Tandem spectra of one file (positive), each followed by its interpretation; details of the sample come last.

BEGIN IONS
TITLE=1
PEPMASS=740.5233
184.0773 100 C12H10NO+
86.1032 26
125.0048 19
599.5063 7 C39H67O4+
95.0927 5
185.0787 4
81.0768 4
END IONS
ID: Composition C41H75NO8P+; not identified further. Class: Glycerophospholipids. This scan alone may not settle the call. Elutes at 5.3 min.

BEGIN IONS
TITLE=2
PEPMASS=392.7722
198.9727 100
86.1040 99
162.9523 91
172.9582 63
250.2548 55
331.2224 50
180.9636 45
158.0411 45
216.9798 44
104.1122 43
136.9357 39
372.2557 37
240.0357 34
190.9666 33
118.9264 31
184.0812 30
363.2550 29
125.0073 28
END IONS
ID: Reads as inorganic or metal-containing ion. This scan alone may not settle the call. Elutes at 4.5 min.

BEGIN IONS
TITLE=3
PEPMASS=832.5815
184.0773 100 C12H10NO+
86.1033 27
125.0054 15
146.9864 14
649.5179 9
773.5080 6
185.0797 5
81.0775 4
95.0922 3
79.0625 3
832.5881 3 C48H83NO8P+ (precursor)
105.0761 3
END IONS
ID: Likely formula C48H82NO8P ([M+H]+, ion C48H83NO8P+). Class: Glycerophospholipids. This scan alone may not settle the call. Elutes at 6.1 min.

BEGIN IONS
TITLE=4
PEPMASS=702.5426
184.0767 100 C12H10NO+
339.2894 41 C21H39O3+
86.1033 26
83.0930 19
93.0758 15
495.2673 15
364.2607 15 C18H39NO4P+
439.2030 12
337.2753 12 C21H37O3+
266.2843 12 C18H36N+
95.0938 11
340.2979 11
81.0780 10
327.0784 10
250.2646 10
109.1065 9
135.1245 8
125.0088 8
END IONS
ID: Ion formula probably C39H77NO7P+. Elutes at 6.9 min.

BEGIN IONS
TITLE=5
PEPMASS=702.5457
184.0768 100 C12H10NO+
95.0916 33
339.2887 31 C21H39O3+
81.0773 21
125.0031 19
121.1054 16
340.2979 15
308.2946 13 C20H38NO+
83.0931 12
327.0763 11
87.0492 10
267.2908 10
97.0927 10
266.2869 10 C18H36N+
86.1020 10
338.2796 10
265.2627 9
438.2869 9
END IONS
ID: Ion formula probably C39H77NO7P+. Elutes at 6.9 min.

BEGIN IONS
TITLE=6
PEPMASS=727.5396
184.0767 100 C12H10NO+
86.1040 54
544.4698 32
668.4692 26 C35H68NNaO7P+
81.0784 21
146.9849 20 C4H4O4P+
727.5375 20 C38H77N2NaO7P+ (precursor)
125.0044 17
669.4656 16 C34H67N2NaO7P+
95.0911 11
185.0811 10
83.0925 10
545.4731 8
339.2932 7
97.1067 6
109.1038 6
82.0739 5
93.0765 5
END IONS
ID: Ion formula probably C38H77N2NaO7P+. Elutes at 4.5 min.

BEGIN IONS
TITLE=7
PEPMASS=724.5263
184.0766 100 C12H10NO+
125.0047 24
86.1024 21
81.0766 18
95.0923 14
93.0764 13
361.2745 12 C23H37O3+
185.0789 12
79.0614 12
364.2626 11
119.0902 8
121.1066 7
133.1074 7
339.2952 7
724.5269 7 C41H75NO7P+ (precursor)
91.0615 6
337.2790 6
117.0773 6
END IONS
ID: Ion formula probably C41H75NO7P+. Elutes at 6.2 min.

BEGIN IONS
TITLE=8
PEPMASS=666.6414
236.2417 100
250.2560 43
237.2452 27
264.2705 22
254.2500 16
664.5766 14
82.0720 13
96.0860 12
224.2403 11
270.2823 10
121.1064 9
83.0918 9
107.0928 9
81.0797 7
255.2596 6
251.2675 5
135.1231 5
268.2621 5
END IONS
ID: Composition C42H84NO4+; not identified further. Elutes at 6.9 min.

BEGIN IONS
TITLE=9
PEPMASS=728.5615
184.0775 100 C12H10NO+
86.1035 25
125.0057 22
339.2934 14
83.0919 13
81.0765 11
95.0911 8
93.0773 6
340.2965 6
104.1122 5
135.1215 5
337.2732 5 C21H37O3+
87.0517 5
121.1073 4
91.0616 4
79.0612 4
120.9727 3
109.1064 3
END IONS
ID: Ion formula probably C41H79NO7P+. Class: Glycerophospholipids. Elutes at 6.8 min.

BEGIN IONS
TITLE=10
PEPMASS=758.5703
184.0773 100 C12H10NO+
86.1029 23
125.0050 15
185.0810 5
END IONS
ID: Tentatively the lipid PC 34:2 (C42H80NO8P, [M+H]+). Elutes at 4.9 min.

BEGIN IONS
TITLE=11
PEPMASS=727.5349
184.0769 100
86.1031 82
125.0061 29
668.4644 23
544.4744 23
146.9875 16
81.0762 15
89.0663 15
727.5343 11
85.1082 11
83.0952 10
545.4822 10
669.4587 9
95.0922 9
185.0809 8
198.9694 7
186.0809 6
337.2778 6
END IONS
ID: Ion formula probably C38H77N2NaO7P+. Elutes at 4.6 min.

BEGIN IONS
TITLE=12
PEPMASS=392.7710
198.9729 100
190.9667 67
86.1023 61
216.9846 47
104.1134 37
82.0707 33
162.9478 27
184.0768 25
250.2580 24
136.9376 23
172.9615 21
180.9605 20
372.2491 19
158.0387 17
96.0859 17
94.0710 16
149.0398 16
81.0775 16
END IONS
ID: Reads as inorganic or metal-containing ion. This scan alone may not settle the call. Elutes at 4.6 min.

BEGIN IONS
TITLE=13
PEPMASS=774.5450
184.0775 100 C12H10NO+
86.1036 26
125.0050 18
185.0819 7
146.9862 6 C4H4O4P+
81.0759 4
95.0917 3
79.0606 3
END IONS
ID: Ion formula probably C45H77NO7P+. Class: Glycerophospholipids. This scan alone may not settle the call. Elutes at 5.8 min.

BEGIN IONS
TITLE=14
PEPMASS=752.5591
184.0772 100 C12H10NO+
86.1033 47
125.0045 24
81.0770 9
361.2745 8 C23H37O3+
146.9855 8 C4H4O4P+
93.0758 7
79.0614 7
91.0606 7
95.0916 6
83.0918 4
105.0757 4
119.0914 4
107.0915 3
END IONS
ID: Likely formula C43H78NO7P ([M+H]+, ion C43H79NO7P+). Class: Glycerophospholipids. Elutes at 6.3 min.

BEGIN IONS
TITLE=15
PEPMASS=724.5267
184.0771 100 C12H10NO+
86.1030 26
125.0043 19
361.2744 16 C23H37O3+
79.0608 11
185.0801 10
81.0783 8
95.0920 7
91.0604 6
105.0751 5
364.2612 5 C18H39NO4P+
266.2845 4 C18H36N+
93.0760 4
98.9900 4
362.2769 3
87.1062 3
83.0918 3
END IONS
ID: Ion formula probably C41H75NO7P+. Elutes at 5.7 min.

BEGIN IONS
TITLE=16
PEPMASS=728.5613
184.0773 100 C12H10NO+
86.1036 39
125.0050 26
339.2894 17 C21H39O3+
81.0762 15
95.0912 11
79.0603 7
83.0924 6
121.1069 6
109.1059 5
93.0760 5
105.0756 4
97.1085 4
185.0781 3
391.2795 3
725.8254 3
END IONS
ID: Ion formula probably C41H79NO7P+. Elutes at 6.8 min.

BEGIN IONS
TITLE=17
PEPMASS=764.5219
184.0774 100 C12H10NO+
86.1035 32
125.0048 20
185.0795 5
81.0770 4
623.5033 4
146.9863 4 C4H4O4P+
93.0763 4
79.0604 3
END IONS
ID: Likely formula C43H74NO8P ([M+H]+, ion C43H75NO8P+). Class: Glycerophospholipids. This scan alone may not settle the call. Elutes at 5.4 min.

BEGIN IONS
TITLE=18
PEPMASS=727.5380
184.0782 100 C12H10NO+
86.1029 63
544.4725 27
668.4655 22 C35H68NNaO7P+
125.0037 19
669.4778 14
89.0668 14
95.0924 13
339.2950 11
97.1078 10
185.0769 10
545.4722 9
83.0930 9
337.2766 9
727.5400 9 C38H77N2NaO7P+ (precursor)
216.9818 9
81.0755 8
172.9557 7
END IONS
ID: Ion formula probably C38H77N2NaO7P+. Elutes at 4.6 min.

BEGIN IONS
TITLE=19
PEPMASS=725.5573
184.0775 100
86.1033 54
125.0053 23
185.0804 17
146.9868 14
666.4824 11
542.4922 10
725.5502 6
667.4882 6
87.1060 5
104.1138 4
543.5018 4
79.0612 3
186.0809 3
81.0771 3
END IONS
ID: Likely formula C41H77N2O6P ([M+H]+, ion C41H78N2O6P+). Elutes at 4.9 min.

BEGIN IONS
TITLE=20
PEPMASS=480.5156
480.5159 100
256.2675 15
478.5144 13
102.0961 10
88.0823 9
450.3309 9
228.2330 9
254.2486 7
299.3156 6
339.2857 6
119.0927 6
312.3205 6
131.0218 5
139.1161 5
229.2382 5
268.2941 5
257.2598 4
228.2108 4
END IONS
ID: Ion formula probably C32H66NO+. This scan alone may not settle the call. Elutes at 6.9 min.

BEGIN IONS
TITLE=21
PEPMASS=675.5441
184.0773 100 C12H10NO+
125.0055 24
86.1032 22
185.0816 7
END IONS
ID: Probably SM 32:1;O2, C37H75N2O6P, as [M+H]+. This scan alone may not settle the call. Elutes at 4.5 min.

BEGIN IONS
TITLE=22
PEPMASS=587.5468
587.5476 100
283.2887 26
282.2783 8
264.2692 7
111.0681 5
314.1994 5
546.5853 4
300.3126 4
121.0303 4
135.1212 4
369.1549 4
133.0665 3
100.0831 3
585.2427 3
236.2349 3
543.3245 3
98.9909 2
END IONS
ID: Candidate ion formulas, none certain: C38H71N2O2+ 0.16. Elutes at 6.6 min.

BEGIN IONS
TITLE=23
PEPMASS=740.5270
184.0771 100 C12H10NO+
86.1033 23
125.0053 19
95.0912 5
599.5042 4 C39H67O4+
81.0763 4
185.0799 4
END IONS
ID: Likely formula C41H74NO8P ([M+H]+, ion C41H75NO8P+). Class: Glycerophospholipids. Elutes at 5.4 min.

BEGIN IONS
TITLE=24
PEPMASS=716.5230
184.0777 100 C12H10NO+
86.1030 24
575.5044 18 C37H67O4+
125.0050 15
81.0777 11
576.5084 9
83.0928 8
93.0766 6
79.0620 5
95.0917 5
109.1062 4
END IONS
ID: Composition C39H75NO8P+; not identified further. Class: Glycerophospholipids. This scan alone may not settle the call. Elutes at 5.6 min.

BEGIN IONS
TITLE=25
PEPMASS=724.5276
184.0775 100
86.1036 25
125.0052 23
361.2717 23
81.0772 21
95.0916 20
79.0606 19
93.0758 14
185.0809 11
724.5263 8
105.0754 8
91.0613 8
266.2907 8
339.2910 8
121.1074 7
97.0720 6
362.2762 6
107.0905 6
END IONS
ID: Ion formula probably C41H75NO7P+. Elutes at 6.2 min.

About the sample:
Sample origin: Mus musculus
Mass spectrometer: impact
Study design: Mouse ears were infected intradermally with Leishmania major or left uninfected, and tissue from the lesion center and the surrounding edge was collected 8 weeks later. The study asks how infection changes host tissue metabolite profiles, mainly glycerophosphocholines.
Time: 8 weeks post-infection
Extract: organic (dichloromethane:methanol 3:1)
Material: ear tissue, lesion-adjacent edge or matched edge
Treatment: Leishmania major infection
Title: Leishmania major ear infection Apr 2017
Keywords: cutaneous leishmaniasis, ear
MassIVE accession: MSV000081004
